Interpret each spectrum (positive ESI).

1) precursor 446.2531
119.0867 24 C9H11+
133.1016 17 C10H13+
135.0818 6 C9H11O+
149.0949 8
281.1364 3
295.1532 5 C16H23O5+
429.2271 100 C25H33O6+ (loss of NH3)
446.2537 30 precursor
Assignment: Best ion formula, uncertain: C25H36NO6+. This ion alone may not settle the call. Elutes at 50 s.

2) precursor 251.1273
105.0718 12
133.0658 100 C9H9O+
149.0251 9
177.0542 5 C10H9O3+ (loss of C4H10O)
205.0853 4
209.1161 4
234.1601 4
251.1313 25 precursor
Assignment: Ion C14H19O4+, likely [M+H]+ of C14H18O4; structure open. A better scan would help confirm this. Elutes at 52 s.
Chance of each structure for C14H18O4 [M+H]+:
2-methylpropanoyloxymethyl 4-ethylbenzoate, CCc1ccc(C(=O)OCOC(=O)C(C)C)cc1: 0.11
something else: 0.89

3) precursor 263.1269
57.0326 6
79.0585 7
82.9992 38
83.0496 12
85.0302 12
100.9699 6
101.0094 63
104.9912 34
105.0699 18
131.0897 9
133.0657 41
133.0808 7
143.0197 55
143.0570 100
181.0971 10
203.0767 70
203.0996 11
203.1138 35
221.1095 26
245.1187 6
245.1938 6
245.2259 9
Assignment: Small ions: 105.0699 C8H9+, 57.0326 C3H5O+. No formula scored well. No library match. Elutes at 50 s.

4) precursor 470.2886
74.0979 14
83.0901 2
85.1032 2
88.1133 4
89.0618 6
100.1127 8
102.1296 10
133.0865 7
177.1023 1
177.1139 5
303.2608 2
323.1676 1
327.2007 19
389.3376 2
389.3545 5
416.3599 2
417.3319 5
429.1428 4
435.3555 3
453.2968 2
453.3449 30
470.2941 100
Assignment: Small ions: 100.1127 C6H14N+, 88.1133 C5H14N+. No formula scored well. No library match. Elutes at 53 s.

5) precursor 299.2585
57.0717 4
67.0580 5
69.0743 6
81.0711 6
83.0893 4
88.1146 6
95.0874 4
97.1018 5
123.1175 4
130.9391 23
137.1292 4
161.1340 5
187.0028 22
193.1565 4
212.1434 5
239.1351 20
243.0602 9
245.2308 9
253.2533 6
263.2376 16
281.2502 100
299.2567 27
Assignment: The ion is C18H35O3+. A better scan would help confirm this. Elutes at 55 s.

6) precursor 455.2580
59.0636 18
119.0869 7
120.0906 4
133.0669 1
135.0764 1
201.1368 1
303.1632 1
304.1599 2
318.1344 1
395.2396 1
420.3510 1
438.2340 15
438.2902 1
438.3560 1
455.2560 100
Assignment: Mass differences fit NH3 to 438.2340. Small ions: 119.0869 C9H11+. No formula scored well. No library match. Elutes at 53 s.

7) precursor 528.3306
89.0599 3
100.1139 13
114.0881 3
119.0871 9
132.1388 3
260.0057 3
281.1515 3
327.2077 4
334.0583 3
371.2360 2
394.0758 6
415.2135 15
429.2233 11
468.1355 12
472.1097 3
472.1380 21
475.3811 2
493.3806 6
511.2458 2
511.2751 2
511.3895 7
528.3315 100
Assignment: Small ions: 132.1388 C7H18NO+, 89.0599 C4H9O2+. No formula scored well. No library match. Elutes at 54 s.

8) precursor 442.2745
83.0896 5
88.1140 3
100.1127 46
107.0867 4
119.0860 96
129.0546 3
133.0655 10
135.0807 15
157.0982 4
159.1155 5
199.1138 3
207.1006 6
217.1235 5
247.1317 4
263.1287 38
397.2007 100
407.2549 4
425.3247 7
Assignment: Small ions: 119.0860 C9H11+, 100.1127 C6H14N+. No formula scored well. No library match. Elutes at 53 s.

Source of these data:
Species: Homo sapiens
Run details: method: reversed-phase LC-MS, positive mode, QTOF; treatment: rest; clinical group: scleroderma, high risk, borderline pulmonary pressures; material: plasma
Data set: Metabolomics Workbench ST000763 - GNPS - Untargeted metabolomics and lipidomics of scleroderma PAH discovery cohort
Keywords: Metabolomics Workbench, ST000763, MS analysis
